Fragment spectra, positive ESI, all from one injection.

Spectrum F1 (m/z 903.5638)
+++ (above 50% of base peak): 625.264 [C35H37N4O7+]; 903.561 [precursor]
++ (15-50%): 420.229 [C25H30N3O3+]; 421.237 [C27H33O4+]; 451.212; 465.228; 503.243; 504.246; 537.249 [C32H33N4O4+]; 538.254 [C29H36N3O7+]; 626.267; 885.550 [C55H73N4O6+]; 886.554
+ (below 15%): 523.233 [C31H31N4O4+]
-> Ion C55H75N4O7+, likely [M+H]+ of C55H74N4O7; structure open. Likely class: Tetrapyrroles and derivatives. Confidence 0.75. tR 1358 s.
Ranked candidates for C55H74N4O7 [M+H]+: 0.41 C=Cc1c(C)c2cc3nc(c4c5nc(cc6[nH]c(cc1[nH]2)c(C)c6CC)C(C)=C5C(=O)OC4(O)C(=O)OC)C(CCC(=O)OCC=C(C)CCCC(C)CCCC(C)CCCC(C)C)C3C | 0.06 CCC1=C(C)C2=NC1=CC1=C(C)C3=C(O)C(O)(C(=O)OC)C(=C4NC(=CC5=NC(=C2)C(C(C)=O)=C5C)C(C)C4CCC(=O)OCC=C(C)CCCC(C)CCCC(C)CCCC(C)C)C3=N1 | 0.53 other

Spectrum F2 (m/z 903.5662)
+++ (above 50% of base peak): 625.265 [C35H37N4O7+]; 903.563 [precursor]
++ (15-50%): 420.230 [C25H30N3O3+]; 421.238; 451.212; 465.227; 493.259; 503.244; 537.250 [C32H33N4O4+]; 538.254 [C29H36N3O7+]; 626.268; 885.551 [C55H73N4O6+]; 886.555
+ (below 15%): 504.247
-> Ion C55H75N4O7+, likely [M+H]+ of C55H74N4O7; structure open. Confidence 0.75. tR 1360 s.
Ranked candidates for C55H74N4O7 [M+H]+: 0.41 C=Cc1c(C)c2cc3nc(c4c5nc(cc6[nH]c(cc1[nH]2)c(C)c6CC)C(C)=C5C(=O)OC4(O)C(=O)OC)C(CCC(=O)OCC=C(C)CCCC(C)CCCC(C)CCCC(C)C)C3C | 0.06 CCC1=C(C)C2=NC1=CC1=C(C)C3=C(O)C(O)(C(=O)OC)C(=C4NC(=CC5=NC(=C2)C(C(C)=O)=C5C)C(C)C4CCC(=O)OCC=C(C)CCCC(C)CCCC(C)CCCC(C)C)C3=N1 | 0.53 other

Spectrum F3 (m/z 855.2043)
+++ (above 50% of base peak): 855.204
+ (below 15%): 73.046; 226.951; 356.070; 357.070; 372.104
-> Reads as siloxane background ion. A better scan would help confirm this. Confidence 0.93. tR 1365 s.

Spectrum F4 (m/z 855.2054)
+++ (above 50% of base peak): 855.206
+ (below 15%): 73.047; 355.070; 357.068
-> Reads as siloxane background ion. A better scan would help confirm this. Confidence 0.93. tR 1367 s.

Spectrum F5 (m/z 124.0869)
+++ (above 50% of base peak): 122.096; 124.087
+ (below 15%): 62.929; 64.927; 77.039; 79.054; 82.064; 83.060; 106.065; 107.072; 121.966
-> Tentative composition C6H10N3+. tR 1373 s.

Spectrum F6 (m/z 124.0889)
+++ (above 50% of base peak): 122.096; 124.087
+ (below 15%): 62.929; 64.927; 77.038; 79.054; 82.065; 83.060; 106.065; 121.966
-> Fragments with one fitting formula: 83.060 C4H7N2+, 79.054 C6H7+. tR 1375 s.

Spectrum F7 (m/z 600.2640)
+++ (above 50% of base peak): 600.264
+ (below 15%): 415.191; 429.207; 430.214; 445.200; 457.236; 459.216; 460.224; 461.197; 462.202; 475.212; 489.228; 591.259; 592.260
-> Not annotated. tR 1381 s.

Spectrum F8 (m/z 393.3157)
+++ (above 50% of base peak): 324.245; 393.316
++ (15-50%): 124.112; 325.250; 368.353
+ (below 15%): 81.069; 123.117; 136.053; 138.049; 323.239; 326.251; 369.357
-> Fragments with one fitting formula: 124.112 C8H14N+, 123.117 C9H15+, 81.069 C6H9+. tR 1382 s.

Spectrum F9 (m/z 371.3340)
+++ (above 50% of base peak): 69.070 [C5H9+]
++ (15-50%): 85.101 [C6H13+]; 303.271 [C18H39OS+]; 369.297
+ (below 15%): 70.073; 71.086 [C5H11+]; 99.117 [C7H15+]; 113.133 [C8H17+]; 301.255; 304.274; 369.429
-> Tentative composition C23H47OS+. Confidence 0.66. tR 1384 s.

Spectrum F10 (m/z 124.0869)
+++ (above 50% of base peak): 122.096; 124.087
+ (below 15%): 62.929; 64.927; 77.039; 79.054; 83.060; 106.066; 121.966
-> Tentative composition C6H10N3+. tR 1389 s.

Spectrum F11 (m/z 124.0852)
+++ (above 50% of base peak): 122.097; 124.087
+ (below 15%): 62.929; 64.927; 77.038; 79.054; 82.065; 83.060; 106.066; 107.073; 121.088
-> Fragments with one fitting formula: 83.060 C4H7N2+, 82.065 C5H8N+, 79.054 C6H7+, 77.038 C6H5+. tR 1392 s.

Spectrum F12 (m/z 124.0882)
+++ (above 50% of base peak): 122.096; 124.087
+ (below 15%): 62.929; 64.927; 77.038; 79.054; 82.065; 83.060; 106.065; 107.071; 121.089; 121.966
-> Fragments with one fitting formula: 83.060 C4H7N2+, 82.065 C5H8N+, 79.054 C6H7+, 77.038 C6H5+. tR 1393 s.

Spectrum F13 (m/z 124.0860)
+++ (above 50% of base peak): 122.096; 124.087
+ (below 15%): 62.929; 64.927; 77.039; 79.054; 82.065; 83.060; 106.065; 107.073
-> Fragments with one fitting formula: 83.060 C4H7N2+, 79.054 C6H7+, 77.039 C6H5+. tR 1395 s.

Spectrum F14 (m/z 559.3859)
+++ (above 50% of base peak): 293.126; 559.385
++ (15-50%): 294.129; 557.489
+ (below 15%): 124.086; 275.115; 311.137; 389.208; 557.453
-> Fragments with one fitting formula: 124.086 C6H10N3+. Candidate ion formulas, none certain: C31H51N4O5+, score 0.10. tR 1395 s.

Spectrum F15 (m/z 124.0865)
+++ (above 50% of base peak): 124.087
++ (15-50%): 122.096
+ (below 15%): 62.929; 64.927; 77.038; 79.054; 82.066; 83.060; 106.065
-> Tentative composition C6H10N3+. This spectrum alone may not be enough to confirm it. tR 1397 s.

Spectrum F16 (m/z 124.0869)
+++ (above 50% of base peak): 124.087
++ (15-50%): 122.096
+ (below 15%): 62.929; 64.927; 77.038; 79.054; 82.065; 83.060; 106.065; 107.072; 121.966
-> Tentative composition C6H10N3+. This spectrum alone may not be enough to confirm it. tR 1402 s.

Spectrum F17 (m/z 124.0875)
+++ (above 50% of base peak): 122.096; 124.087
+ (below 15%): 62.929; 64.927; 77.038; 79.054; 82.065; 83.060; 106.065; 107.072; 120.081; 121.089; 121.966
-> Tentative composition C6H10N3+. tR 1404 s.

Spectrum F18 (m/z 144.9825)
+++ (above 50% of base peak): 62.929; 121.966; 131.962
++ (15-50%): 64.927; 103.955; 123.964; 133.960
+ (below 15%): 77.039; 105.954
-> Reads as inorganic or metal-containing ion. Confidence 0.80. tR 1404 s.

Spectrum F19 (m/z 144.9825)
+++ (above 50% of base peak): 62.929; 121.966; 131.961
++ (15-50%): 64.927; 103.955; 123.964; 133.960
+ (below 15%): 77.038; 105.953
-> Reads as inorganic or metal-containing ion. Confidence 0.80. tR 1406 s.

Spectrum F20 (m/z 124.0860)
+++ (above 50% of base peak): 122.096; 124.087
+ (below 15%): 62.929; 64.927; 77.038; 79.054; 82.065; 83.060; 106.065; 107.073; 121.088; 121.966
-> Fragments with one fitting formula: 83.060 C4H7N2+, 79.054 C6H7+. tR 1407 s.

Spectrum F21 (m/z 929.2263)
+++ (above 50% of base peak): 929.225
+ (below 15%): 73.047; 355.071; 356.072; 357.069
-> Reads as siloxane background ion. Confidence 0.95. tR 1412 s.

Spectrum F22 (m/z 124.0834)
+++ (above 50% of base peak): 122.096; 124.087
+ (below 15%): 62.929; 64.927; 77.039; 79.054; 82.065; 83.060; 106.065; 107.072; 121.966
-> Unknown. tR 1413 s.

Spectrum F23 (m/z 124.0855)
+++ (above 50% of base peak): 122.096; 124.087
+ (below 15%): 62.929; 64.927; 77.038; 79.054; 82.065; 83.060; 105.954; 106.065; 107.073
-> Fragments with one fitting formula: 83.060 C4H7N2+, 79.054 C6H7+, 77.038 C6H5+. tR 1415 s.

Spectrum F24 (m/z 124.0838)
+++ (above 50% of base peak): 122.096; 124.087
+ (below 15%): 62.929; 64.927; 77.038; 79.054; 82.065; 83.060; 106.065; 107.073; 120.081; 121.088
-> No annotation. tR 1416 s.

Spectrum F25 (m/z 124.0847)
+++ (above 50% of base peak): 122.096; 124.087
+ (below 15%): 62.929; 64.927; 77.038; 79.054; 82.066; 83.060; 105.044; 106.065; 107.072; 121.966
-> Fragments with one fitting formula: 83.060 C4H7N2+, 79.054 C6H7+. tR 1418 s.

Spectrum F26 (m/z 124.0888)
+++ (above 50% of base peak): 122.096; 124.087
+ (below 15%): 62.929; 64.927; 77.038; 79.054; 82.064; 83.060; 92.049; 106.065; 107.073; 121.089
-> Fragments with one fitting formula: 83.060 C4H7N2+, 79.054 C6H7+. tR 1423 s.

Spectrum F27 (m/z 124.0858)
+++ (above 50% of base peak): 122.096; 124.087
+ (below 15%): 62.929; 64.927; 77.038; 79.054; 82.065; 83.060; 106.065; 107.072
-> Fragments with one fitting formula: 83.060 C4H7N2+, 79.054 C6H7+, 77.038 C6H5+. tR 1426 s.

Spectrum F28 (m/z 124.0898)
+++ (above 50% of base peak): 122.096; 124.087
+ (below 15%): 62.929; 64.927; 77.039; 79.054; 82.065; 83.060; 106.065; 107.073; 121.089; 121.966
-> Fragments with one fitting formula: 79.054 C6H7+. tR 1429 s.

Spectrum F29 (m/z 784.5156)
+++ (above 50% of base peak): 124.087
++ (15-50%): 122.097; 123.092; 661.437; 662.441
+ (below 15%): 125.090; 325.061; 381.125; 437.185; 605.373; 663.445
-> Fragments with one fitting formula: 124.087 C6H10N3+, 123.092 C7H11N2+, 122.097 C8H12N+. tR 1437 s.

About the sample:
Organism: Pseudo-nitzschia multistriata
Mass spectrometer: Bruker Daltonics maXis series
Material: cell pellet endo-metabolites
Medium: artificial sea water
Study: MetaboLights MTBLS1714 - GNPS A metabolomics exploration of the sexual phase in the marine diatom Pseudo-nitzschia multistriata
